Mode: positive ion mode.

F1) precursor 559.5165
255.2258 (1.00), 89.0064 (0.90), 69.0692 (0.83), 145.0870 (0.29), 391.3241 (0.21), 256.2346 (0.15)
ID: Composition C34H68N2NaO2+; not identified further. Another ion of the same compound would help confirm this. Some main peaks are unassigned, so the spectrum may be mixed. Retention time: 12.7 min.

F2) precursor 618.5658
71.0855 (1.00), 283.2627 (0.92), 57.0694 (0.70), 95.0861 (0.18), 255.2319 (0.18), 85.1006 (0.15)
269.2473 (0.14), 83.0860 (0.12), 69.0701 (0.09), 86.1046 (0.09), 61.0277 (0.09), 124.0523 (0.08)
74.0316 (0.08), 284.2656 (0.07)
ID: Likely formula C36H72O6 ([M+NH4]+, ion C36H76NO6+). Estimated probability 0.87. Retention time: 12.7 min.
Annotated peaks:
57.0694 = C4H9+
61.0277 = C2H5O2+
69.0701 = C5H9+
71.0855 = C5H11+
83.0860 = C6H11+
85.1006 = C6H13+
95.0861 = C7H11+
255.2319 = C16H31O2+
269.2473 = C17H33O2+
283.2627 = C18H35O2+
Candidates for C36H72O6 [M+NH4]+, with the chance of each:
2-[2-[2-(2-dodecoxyethoxy)ethoxy]ethoxy]ethyl hexadecanoate, CCCCCCCCCCCCCCCC(=O)OCCOCCOCCOCCOCCCCCCCCCCCC: 8%
CCCCCCCCCCCCCCCCCCCCCCCCCCCC(=O)OCCOCCOCCOCCO (in silico): 3%
not listed: 89%

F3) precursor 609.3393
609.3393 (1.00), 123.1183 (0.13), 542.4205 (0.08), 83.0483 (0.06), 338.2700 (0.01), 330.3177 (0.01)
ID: Tentative composition C34H50NaO8+. This scan alone may not settle the call. Retention time: 12.7 min.

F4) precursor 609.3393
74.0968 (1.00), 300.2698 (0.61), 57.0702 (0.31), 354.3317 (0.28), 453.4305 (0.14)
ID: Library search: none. No formula scored well. By mass alone: 74.0968 C4H12N+, 57.0702 C4H9+. Retention time: 12.7 min.

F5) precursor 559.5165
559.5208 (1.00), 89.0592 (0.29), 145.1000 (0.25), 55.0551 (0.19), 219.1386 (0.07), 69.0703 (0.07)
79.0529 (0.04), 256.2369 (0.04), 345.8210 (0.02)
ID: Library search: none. No formula scored well. By mass alone: 89.0592 C4H9O2+, 69.0703 C5H9+, 55.0551 C4H7+. Retention time: 12.8 min.

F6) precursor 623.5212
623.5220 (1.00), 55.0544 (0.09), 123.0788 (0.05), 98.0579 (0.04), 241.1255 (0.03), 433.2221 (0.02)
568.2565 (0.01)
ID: Likely formula C36H72O6 ([M+Na]+, ion C36H72NaO6+). Another ion of the same compound would help confirm this. Estimated probability 0.82. Retention time: 12.8 min.
Annotated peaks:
55.0544 = C4H7+
123.0788 = C6H12NaO+
623.5220 = precursor

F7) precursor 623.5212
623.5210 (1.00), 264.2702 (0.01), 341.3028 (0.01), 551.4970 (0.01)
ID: Tentative composition C36H72NaO6+. Another ion of the same compound would help confirm this. Retention time: 12.8 min.

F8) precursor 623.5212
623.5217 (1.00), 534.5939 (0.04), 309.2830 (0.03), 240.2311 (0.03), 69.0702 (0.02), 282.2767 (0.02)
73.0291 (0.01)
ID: Tentative composition C36H72NaO6+. Another ion of the same compound would help confirm this. Retention time: 12.8 min.

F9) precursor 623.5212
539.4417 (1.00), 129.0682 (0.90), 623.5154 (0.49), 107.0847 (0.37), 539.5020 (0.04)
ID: Likely formula C36H72O6 ([M+Na]+, ion C36H72NaO6+). Another ion of the same compound would help confirm this. Estimated probability 0.82. Retention time: 12.8 min.
Annotated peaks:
107.0847 = C8H11+
539.5020 = C34H67O4+ (loss of C2H5NaO2)
623.5154 = precursor

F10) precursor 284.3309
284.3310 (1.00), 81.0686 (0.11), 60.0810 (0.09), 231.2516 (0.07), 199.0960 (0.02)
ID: Tentative composition C19H42N+. Retention time: 12.8 min.

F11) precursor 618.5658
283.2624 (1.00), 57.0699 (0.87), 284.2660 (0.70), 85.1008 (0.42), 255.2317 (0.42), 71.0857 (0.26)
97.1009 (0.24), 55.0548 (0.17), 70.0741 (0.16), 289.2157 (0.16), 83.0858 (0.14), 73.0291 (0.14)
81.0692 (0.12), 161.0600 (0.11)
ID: Likely formula C36H72O6 ([M+NH4]+, ion C36H76NO6+). Estimated probability 0.86. Retention time: 12.8 min.
Annotated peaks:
55.0548 = C4H7+
57.0699 = C4H9+
71.0857 = C5H11+
73.0291 = C3H5O2+
81.0692 = C6H9+
83.0858 = C6H11+
85.1008 = C6H13+
97.1009 = C7H13+
255.2317 = C16H31O2+
283.2624 = C18H35O2+
289.2157 = C19H29O2+
Candidates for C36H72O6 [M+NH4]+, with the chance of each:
2-[2-[2-(2-dodecoxyethoxy)ethoxy]ethoxy]ethyl hexadecanoate, CCCCCCCCCCCCCCCC(=O)OCCOCCOCCOCCOCCCCCCCCCCCC: 8%
CCCCCCCCCCCCCCCCCCCCCCCCCCCC(=O)OCCOCCOCCOCCO (in silico): 3%
not listed: 89%

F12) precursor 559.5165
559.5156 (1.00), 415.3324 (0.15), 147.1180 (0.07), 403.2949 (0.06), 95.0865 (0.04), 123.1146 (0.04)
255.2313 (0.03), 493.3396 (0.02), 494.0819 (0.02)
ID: Tentative composition C34H68N2NaO2+. Another ion of the same compound would help confirm this. Retention time: 12.8 min.

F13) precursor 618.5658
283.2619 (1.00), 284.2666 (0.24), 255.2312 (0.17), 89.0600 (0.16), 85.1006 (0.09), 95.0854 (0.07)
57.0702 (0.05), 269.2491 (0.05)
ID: Likely formula C36H72O6 ([M+NH4]+, ion C36H76NO6+). Estimated probability 0.76. Retention time: 12.8 min.
Annotated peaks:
57.0702 = C4H9+
85.1006 = C6H13+
95.0854 = C7H11+
255.2312 = C16H31O2+
283.2619 = C18H35O2+
Candidates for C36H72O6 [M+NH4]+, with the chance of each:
2-[2-[2-(2-dodecoxyethoxy)ethoxy]ethoxy]ethyl hexadecanoate, CCCCCCCCCCCCCCCC(=O)OCCOCCOCCOCCOCCCCCCCCCCCC: 26%
CCCCCCCCCCCCCCCCCCCCCCCCCCCC(=O)OCCOCCOCCOCCO (in silico): 9%
not listed: 65%

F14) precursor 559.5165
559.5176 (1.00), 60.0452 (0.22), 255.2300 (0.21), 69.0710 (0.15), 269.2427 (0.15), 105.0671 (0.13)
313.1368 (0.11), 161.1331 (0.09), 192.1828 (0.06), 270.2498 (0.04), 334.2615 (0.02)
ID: Composition C34H68N2NaO2+; not identified further. Another ion of the same compound would help confirm this. Retention time: 12.8 min.

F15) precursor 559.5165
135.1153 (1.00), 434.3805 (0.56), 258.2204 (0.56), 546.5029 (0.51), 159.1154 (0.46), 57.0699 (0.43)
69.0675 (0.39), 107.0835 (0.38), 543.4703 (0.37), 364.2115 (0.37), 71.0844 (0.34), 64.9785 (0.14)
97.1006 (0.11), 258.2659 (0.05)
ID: Composition C34H68N2NaO2+; not identified further. Another ion of the same compound would help confirm this. Retention time: 12.8 min.

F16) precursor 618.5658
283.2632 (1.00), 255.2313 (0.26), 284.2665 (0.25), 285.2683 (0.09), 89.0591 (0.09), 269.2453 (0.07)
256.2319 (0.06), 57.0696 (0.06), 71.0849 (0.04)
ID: Likely formula C36H72O6 ([M+NH4]+, ion C36H76NO6+). Estimated probability 0.77. Retention time: 12.8 min.
Annotated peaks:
57.0696 = C4H9+
71.0849 = C5H11+
255.2313 = C16H31O2+
283.2632 = C18H35O2+
Candidates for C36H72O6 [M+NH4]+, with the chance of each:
2-[2-[2-(2-dodecoxyethoxy)ethoxy]ethoxy]ethyl hexadecanoate, CCCCCCCCCCCCCCCC(=O)OCCOCCOCCOCCOCCCCCCCCCCCC: 26%
CCCCCCCCCCCCCCCCCCCCCCCCCCCC(=O)OCCOCCOCCOCCO (in silico): 9%
not listed: 65%

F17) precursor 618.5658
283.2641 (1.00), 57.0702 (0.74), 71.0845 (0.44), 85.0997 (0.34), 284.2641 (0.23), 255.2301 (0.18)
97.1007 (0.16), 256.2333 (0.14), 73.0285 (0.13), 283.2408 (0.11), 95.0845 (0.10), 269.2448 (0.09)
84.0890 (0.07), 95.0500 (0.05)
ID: Likely formula C36H72O6 ([M+NH4]+, ion C36H76NO6+). This scan alone may not settle the call. Estimated probability 0.73. Retention time: 12.8 min.
Annotated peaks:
57.0702 = C4H9+
71.0845 = C5H11+
73.0285 = C3H5O2+
95.0500 = C6H7O+
97.1007 = C7H13+
283.2408 = C21H31+
283.2641 = C18H35O2+
Candidates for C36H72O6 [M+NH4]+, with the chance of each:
2-[2-[2-(2-dodecoxyethoxy)ethoxy]ethoxy]ethyl hexadecanoate, CCCCCCCCCCCCCCCC(=O)OCCOCCOCCOCCOCCCCCCCCCCCC: 19%
CCCCCCCCCCCCCCCCCCCCCCCCCCCC(=O)OCCOCCOCCOCCO (in silico): 7%
not listed: 74%

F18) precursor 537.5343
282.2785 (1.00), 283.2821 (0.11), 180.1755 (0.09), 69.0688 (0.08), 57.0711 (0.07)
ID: Composition C34H69N2O2+; not identified further. Class: Fatty Acyls. This scan alone may not settle the call. Estimated probability 0.98. Retention time: 12.8 min.
Annotated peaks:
180.1755 = C12H22N+
282.2785 = C18H36NO+

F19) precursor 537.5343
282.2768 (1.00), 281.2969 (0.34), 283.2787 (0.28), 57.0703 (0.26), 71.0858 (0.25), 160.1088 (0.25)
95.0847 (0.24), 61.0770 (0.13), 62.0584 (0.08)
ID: Tentative composition C34H69N2O2+. This scan alone may not settle the call. Retention time: 12.8 min.

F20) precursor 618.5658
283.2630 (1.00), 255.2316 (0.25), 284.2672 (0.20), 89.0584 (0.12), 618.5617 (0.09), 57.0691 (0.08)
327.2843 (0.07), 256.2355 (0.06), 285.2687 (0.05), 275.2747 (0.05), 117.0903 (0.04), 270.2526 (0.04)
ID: Likely formula C36H72O6 ([M+NH4]+, ion C36H76NO6+). Estimated probability 0.76. Retention time: 12.9 min.
Annotated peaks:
57.0691 = C4H9+
117.0903 = C6H13O2+
255.2316 = C16H31O2+
275.2747 = C20H35+
283.2630 = C18H35O2+
618.5617 = precursor
Candidates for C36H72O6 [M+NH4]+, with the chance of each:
2-[2-[2-(2-dodecoxyethoxy)ethoxy]ethoxy]ethyl hexadecanoate, CCCCCCCCCCCCCCCC(=O)OCCOCCOCCOCCOCCCCCCCCCCCC: 26%
CCCCCCCCCCCCCCCCCCCCCCCCCCCC(=O)OCCOCCOCCOCCO (in silico): 9%
not listed: 65%

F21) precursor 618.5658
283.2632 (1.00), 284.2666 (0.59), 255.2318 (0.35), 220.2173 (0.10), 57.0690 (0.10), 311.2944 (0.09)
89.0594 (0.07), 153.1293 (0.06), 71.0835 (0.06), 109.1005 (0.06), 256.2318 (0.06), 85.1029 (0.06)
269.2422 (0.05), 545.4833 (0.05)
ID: Likely formula C36H72O6 ([M+NH4]+, ion C36H76NO6+). Estimated probability 0.75. Retention time: 12.9 min.
Annotated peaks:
57.0690 = C4H9+
109.1005 = C8H13+
255.2318 = C16H31O2+
283.2632 = C18H35O2+
311.2944 = C20H39O2+
Candidates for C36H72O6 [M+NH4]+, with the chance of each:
2-[2-[2-(2-dodecoxyethoxy)ethoxy]ethoxy]ethyl hexadecanoate, CCCCCCCCCCCCCCCC(=O)OCCOCCOCCOCCOCCCCCCCCCCCC: 26%
CCCCCCCCCCCCCCCCCCCCCCCCCCCC(=O)OCCOCCOCCOCCO (in silico): 9%
not listed: 65%

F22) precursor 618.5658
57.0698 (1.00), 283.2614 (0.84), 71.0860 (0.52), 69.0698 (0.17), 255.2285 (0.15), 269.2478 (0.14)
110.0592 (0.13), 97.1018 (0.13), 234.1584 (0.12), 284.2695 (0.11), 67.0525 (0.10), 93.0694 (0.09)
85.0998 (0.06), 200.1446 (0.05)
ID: Likely formula C36H72O6 ([M+NH4]+, ion C36H76NO6+). Estimated probability 0.87. Retention time: 12.9 min.
Annotated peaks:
57.0698 = C4H9+
69.0698 = C5H9+
71.0860 = C5H11+
93.0694 = C7H9+
97.1018 = C7H13+
269.2478 = C17H33O2+
283.2614 = C18H35O2+
Candidates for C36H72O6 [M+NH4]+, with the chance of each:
2-[2-[2-(2-dodecoxyethoxy)ethoxy]ethoxy]ethyl hexadecanoate, CCCCCCCCCCCCCCCC(=O)OCCOCCOCCOCCOCCCCCCCCCCCC: 8%
CCCCCCCCCCCCCCCCCCCCCCCCCCCC(=O)OCCOCCOCCOCCO (in silico): 3%
not listed: 89%

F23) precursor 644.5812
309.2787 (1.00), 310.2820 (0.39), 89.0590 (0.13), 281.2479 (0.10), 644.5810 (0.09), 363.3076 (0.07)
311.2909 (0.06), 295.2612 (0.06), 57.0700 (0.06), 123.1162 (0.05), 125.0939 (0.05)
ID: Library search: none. No formula scored well. By mass alone: 123.1162 C9H15+, 89.0590 C4H9O2+, 57.0700 C4H9+. Retention time: 12.9 min.

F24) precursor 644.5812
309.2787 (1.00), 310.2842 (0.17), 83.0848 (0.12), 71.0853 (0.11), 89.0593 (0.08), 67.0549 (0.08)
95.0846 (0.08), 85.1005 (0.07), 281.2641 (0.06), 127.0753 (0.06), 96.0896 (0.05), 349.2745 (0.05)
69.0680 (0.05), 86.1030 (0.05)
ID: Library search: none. Ranked ion formulas (unconfirmed): C38H78NO6+ (score 0.71, explains 65%). Top candidate: [M+NH4]+ of C38H74O6. If C38H78NO6+: assigned ions: 349.2745 C22H37O3+, 309.2787 C20H37O2+, 127.0753 C7H11O2+, 95.0846 C7H11+, 85.1005 C6H13+, 83.0848 C6H11+, 71.0853 C5H11+, 67.0549 C5H7+. Retention time: 12.9 min.

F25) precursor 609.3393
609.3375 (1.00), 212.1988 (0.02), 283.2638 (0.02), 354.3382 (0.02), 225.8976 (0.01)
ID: Tentative composition C34H50NaO8+. This scan alone may not settle the call. Retention time: 12.9 min.

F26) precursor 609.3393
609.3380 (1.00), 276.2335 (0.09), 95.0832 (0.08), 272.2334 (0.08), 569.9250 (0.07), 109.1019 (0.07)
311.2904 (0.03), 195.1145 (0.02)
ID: Tentative composition C34H50NaO8+. This scan alone may not settle the call. Estimated probability 0.78. Retention time: 12.9 min.
Annotated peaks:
109.1019 = C8H13+
609.3380 = precursor

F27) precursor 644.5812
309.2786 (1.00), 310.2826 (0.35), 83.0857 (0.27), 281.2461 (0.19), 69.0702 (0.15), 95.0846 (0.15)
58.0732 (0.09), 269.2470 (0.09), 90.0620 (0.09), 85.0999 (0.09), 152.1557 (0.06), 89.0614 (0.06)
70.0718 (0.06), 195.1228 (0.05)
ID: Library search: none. No formula scored well. By mass alone: 95.0846 C7H11+, 83.0857 C6H11+, 69.0702 C5H9+. Retention time: 12.9 min.

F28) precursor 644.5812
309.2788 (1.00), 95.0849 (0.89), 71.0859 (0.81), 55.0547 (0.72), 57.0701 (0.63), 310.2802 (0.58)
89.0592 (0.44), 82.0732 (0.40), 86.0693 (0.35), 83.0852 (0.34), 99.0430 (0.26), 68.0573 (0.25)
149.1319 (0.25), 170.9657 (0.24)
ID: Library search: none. Ranked ion formulas (unconfirmed): C38H78NO6+ (score 0.68, explains 65%). Top candidate: [M+NH4]+ of C38H74O6. If C38H78NO6+: fragments: 309.2788 C20H37O2+, 149.1319 C11H17+, 95.0849 C7H11+, 83.0852 C6H11+, 71.0859 C5H11+, 57.0701 C4H9+, 55.0547 C4H7+. Retention time: 12.9 min.

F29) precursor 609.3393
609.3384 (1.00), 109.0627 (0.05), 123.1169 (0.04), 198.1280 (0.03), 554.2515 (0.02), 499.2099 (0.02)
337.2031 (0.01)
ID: Tentative composition C34H50NaO8+. This scan alone may not settle the call. Estimated probability 0.78. Retention time: 12.9 min.
Annotated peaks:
109.0627 = C5H10NaO+
123.1169 = C9H15+
609.3384 = precursor

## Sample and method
Mass spectrometer: 6545 Q-TOF LC/MS
Run type: blank
Method: Agilent 6545 Q-TOF LC/MS
Data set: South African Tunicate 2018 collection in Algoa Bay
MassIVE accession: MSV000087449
